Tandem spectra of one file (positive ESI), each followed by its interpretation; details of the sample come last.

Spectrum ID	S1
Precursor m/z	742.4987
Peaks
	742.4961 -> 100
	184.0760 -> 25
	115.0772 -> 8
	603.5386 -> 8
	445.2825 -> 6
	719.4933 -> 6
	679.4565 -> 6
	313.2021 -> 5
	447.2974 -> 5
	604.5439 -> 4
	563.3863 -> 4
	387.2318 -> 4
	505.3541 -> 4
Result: Small ions: 115.0772 C6H11O2+. Tentative formulas, best first: C40H73NO9P+ 0.13. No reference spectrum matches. Elutes at 574 s.

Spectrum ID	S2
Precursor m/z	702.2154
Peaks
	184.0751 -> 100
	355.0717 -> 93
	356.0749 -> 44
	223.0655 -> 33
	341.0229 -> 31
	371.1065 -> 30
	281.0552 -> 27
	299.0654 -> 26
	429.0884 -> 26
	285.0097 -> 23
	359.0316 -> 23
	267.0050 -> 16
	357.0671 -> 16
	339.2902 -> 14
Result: Likely siloxane background ion. Elutes at 576 s.

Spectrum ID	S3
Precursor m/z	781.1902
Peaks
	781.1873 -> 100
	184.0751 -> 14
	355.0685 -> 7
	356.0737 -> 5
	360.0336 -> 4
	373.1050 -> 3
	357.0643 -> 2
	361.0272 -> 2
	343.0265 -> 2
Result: Likely siloxane background ion. This scan alone may not settle the call. Elutes at 606 s.

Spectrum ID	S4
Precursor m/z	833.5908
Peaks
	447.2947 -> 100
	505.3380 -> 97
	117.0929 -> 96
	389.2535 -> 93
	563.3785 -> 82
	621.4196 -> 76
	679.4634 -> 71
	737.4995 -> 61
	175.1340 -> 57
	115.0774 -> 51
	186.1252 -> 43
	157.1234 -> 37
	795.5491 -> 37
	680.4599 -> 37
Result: Small ions: 117.0929 C6H13O2+, 115.0774 C6H11O2+. No formula scored well. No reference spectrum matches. Elutes at 607 s.

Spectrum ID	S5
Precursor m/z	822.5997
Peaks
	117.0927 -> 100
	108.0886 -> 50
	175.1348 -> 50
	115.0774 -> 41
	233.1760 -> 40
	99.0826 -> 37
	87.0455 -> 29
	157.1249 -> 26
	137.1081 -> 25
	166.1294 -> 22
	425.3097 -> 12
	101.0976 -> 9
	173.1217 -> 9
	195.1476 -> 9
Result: Small ions: 137.1081 C8H13N2+, 115.0774 C6H11O2+, 87.0455 C4H7O2+. No formula scored well. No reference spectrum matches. Elutes at 608 s.

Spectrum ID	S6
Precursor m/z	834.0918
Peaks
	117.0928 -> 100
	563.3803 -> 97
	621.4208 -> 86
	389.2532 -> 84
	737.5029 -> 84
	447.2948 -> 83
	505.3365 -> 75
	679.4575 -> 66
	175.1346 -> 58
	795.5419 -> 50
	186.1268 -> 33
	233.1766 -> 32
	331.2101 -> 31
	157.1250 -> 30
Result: Small ions: 117.0928 C6H13O2+. No formula scored well. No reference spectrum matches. Elutes at 609 s.

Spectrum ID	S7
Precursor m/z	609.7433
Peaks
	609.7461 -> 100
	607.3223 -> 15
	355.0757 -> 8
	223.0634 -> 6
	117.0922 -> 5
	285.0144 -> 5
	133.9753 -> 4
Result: Likely siloxane background ion. This scan alone may not settle the call. Elutes at 628 s.

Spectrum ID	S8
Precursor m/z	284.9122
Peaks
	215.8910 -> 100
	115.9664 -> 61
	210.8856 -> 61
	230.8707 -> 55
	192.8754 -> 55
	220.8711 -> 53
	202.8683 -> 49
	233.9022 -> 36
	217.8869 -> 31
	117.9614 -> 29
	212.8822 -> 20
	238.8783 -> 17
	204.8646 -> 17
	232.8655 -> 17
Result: Likely inorganic or metal-containing ion. Elutes at 634 s.

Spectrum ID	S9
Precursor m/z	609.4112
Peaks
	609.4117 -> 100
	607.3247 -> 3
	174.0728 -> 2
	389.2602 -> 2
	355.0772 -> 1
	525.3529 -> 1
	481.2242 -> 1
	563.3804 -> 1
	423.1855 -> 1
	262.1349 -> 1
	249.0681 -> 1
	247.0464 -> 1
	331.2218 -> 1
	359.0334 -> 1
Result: Likely siloxane background ion. This scan alone may not settle the call. Elutes at 635 s.

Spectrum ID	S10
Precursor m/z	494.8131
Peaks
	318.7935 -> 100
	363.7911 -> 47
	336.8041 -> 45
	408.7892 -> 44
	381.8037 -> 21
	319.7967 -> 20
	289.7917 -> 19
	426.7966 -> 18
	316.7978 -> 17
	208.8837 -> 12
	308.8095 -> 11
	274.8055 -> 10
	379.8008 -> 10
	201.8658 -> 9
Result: Likely inorganic or metal-containing ion. Elutes at 640 s.

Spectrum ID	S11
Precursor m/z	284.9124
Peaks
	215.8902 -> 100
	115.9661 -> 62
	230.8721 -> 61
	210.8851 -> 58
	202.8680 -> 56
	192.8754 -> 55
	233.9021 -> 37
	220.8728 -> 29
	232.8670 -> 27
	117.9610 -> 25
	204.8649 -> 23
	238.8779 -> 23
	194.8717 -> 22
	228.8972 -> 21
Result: Likely inorganic or metal-containing ion. Elutes at 663 s.

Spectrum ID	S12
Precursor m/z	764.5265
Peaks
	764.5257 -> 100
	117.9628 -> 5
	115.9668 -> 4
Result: Best ion formula, uncertain: C43H75NO8P+. This scan alone may not settle the call. Elutes at 671 s.

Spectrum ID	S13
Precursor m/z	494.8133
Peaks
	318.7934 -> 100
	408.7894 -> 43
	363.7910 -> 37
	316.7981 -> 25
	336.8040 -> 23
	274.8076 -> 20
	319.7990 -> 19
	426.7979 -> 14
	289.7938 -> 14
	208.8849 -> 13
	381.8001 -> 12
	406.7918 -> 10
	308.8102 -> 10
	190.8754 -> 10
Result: Likely inorganic or metal-containing ion. Elutes at 672 s.

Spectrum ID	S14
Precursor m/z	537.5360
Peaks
	282.2820 -> 100 (C18H36NO+)
	299.3077 -> 33 (C18H39N2O+)
	283.2848 -> 24
	281.2973 -> 20 (C18H37N2+)
	318.7916 -> 17
	363.7905 -> 14
	336.8056 -> 13
	453.7879 -> 10
	408.7859 -> 9
	381.7992 -> 7
	426.8024 -> 6
	300.3077 -> 4
	537.5422 -> 4 (C34H69N2O2+ (precursor))
	254.2525 -> 3
Result: Tentatively N-[2-(hexadecanoylamino)ethyl]hexadecanamide, CCCCCCCCCCCCCCCC(=O)NCCNC(=O)CCCCCCCCCCCCCCC or a related isomer (C34H68N2O2, [M+H]+). This scan alone may not settle the call. Elutes at 686 s.
Ranked candidates for C34H68N2O2 [M+H]+: N-[2-(hexadecanoylamino)ethyl]hexadecanamide, CCCCCCCCCCCCCCCC(=O)NCCNC(=O)CCCCCCCCCCCCCCC 67%; none of these 33%

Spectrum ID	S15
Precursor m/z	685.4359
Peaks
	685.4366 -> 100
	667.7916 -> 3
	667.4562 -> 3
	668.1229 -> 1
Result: Best ion formula, uncertain: C42H63NaO4P+. Another ion of the same compound would help confirm this. Elutes at 689 s.

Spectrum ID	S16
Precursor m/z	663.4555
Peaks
	495.2671 -> 100 (C30H40O4P+)
	551.3283 -> 47 (C34H48O4P+)
	438.2874 -> 37
	467.8105 -> 37
	439.2055 -> 35 (C26H32O4P+)
	607.3922 -> 32 (C38H56O4P+ (C4H8 lost))
	496.2746 -> 31
	467.3114 -> 29
	496.3323 -> 27
	409.2678 -> 25
	552.3294 -> 24
	663.4541 -> 22 (C42H64O4P+ (precursor))
	380.2485 -> 20
	496.8263 -> 16
Result: Tentatively Tris(2,4-di-tert-butylphenyl)phosphate, CC(C)(C)c1ccc(OP(=O)(Oc2ccc(C(C)(C)C)cc2C(C)(C)C)Oc2ccc(C(C)(C)C)cc2C(C)(C)C)c(C(C)(C)C)c1 (C42H63O4P, [M+H]+). Elutes at 689 s.
Ranked candidates for C42H63O4P [M+H]+: Tris(2,4-di-tert-butylphenyl)phosphate, CC(C)(C)c1ccc(OP(=O)(Oc2ccc(C(C)(C)C)cc2C(C)(C)C)Oc2ccc(C(C)(C)C)cc2C(C)(C)C)c(C(C)(C)C)c1 55%; tris(2,6-ditert-butylphenyl) phosphate, CC(C)(C)c1cccc(C(C)(C)C)c1OP(=O)(Oc1c(C(C)(C)C)cccc1C(C)(C)C)Oc1c(C(C)(C)C)cccc1C(C)(C)C 6%; tris(3,5-ditert-butylphenyl) phosphate, CC(C)(C)c1cc(OP(=O)(Oc2cc(C(C)(C)C)cc(C(C)(C)C)c2)Oc2cc(C(C)(C)C)cc(C(C)(C)C)c2)cc(C(C)(C)C)c1 4%; tris(3,4-ditert-butylphenyl) phosphate, CC(C)(C)c1ccc(OP(=O)(Oc2ccc(C(C)(C)C)c(C(C)(C)C)c2)Oc2ccc(C(C)(C)C)c(C(C)(C)C)c2)cc1C(C)(C)C 4%; none of these 31%

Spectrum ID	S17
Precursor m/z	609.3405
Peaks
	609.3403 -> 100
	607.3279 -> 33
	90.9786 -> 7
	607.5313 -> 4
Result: Best ion formula, uncertain: C34H50NaO8+. This scan alone may not settle the call. Elutes at 691 s.

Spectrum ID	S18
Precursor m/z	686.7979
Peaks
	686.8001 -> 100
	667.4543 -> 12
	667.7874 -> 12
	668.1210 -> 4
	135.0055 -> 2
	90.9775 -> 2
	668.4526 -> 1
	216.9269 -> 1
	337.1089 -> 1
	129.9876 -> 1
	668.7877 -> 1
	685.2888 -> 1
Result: Likely inorganic or metal-containing ion. This scan alone may not settle the call. Elutes at 694 s.

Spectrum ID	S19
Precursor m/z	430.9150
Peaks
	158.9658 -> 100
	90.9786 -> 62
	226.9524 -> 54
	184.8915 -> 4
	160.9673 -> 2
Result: Likely inorganic or metal-containing ion. Elutes at 728 s.

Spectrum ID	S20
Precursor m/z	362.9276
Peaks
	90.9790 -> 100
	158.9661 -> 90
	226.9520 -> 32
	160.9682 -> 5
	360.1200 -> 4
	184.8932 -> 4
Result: Likely inorganic or metal-containing ion. Elutes at 728 s.

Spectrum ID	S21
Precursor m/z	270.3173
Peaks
	270.3174 -> 100 (C18H40N+ (precursor))
	186.2233 -> 45 (C12H28N+ (C6H12 lost))
	187.2259 -> 5
	88.0767 -> 3
	100.0739 -> 2
	184.2060 -> 2 (C12H26N+ (C6H14 lost))
	103.1315 -> 2
	158.1923 -> 2
	230.1399 -> 2
	254.2457 -> 1
	184.8922 -> 1
	148.0895 -> 1
Result: The ion is C18H40N+. Class: Organonitrogen compounds. This scan alone may not settle the call. Elutes at 729 s.

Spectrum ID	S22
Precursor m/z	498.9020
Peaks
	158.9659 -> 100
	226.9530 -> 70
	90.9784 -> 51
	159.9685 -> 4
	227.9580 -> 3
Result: Likely salt cluster ion: C7H3O10F6Na6+. Elutes at 729 s.

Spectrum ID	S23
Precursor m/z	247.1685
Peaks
	124.0883 -> 100 (C6H10N3+)
	148.0886 -> 31 (C8H10N3+ (C4H9N3 lost))
	107.0640 -> 12
	165.1150 -> 8 (C8H13N4+ (C4H6N2 lost))
	228.2361 -> 7
	106.0890 -> 5
	189.1144 -> 5 (C10H13N4+ (C2H6N2 lost))
Result: Best ion formula, uncertain: C12H19N6+. Elutes at 731 s.

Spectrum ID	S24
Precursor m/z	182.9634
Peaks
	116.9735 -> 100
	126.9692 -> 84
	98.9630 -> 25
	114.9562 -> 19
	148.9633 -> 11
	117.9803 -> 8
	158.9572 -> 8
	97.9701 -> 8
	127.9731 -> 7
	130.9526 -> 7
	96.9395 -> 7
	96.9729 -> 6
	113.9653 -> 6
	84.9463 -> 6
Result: Likely inorganic or metal-containing ion. Elutes at 732 s.

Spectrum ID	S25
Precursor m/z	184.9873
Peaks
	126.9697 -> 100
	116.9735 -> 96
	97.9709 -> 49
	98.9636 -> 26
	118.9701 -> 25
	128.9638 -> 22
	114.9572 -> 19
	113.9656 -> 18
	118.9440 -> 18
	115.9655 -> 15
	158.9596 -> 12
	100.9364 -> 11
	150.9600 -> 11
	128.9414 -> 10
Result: Likely inorganic or metal-containing ion. Elutes at 733 s.

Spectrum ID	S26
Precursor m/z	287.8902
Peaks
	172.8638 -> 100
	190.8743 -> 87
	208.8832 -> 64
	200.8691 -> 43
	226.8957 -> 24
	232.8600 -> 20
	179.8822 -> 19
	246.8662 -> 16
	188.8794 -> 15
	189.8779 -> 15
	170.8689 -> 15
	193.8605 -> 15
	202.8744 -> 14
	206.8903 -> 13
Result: Likely inorganic or metal-containing ion. Elutes at 739 s.

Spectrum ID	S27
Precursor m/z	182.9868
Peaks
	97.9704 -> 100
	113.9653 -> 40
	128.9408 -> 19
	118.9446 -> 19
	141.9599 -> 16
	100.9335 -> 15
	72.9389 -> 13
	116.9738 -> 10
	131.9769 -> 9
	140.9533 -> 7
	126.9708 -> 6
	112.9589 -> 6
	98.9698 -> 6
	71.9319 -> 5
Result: Likely inorganic or metal-containing ion. Elutes at 742 s.

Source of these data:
Sample origin: Homo sapiens
MS platform: maXis
Sample metadata: method: C18 RP-UHPLC, positive, Bruker maXis Impact; material: vaginal swab; clinical group: pregnant; treatment: after probiotic supplement
Dataset: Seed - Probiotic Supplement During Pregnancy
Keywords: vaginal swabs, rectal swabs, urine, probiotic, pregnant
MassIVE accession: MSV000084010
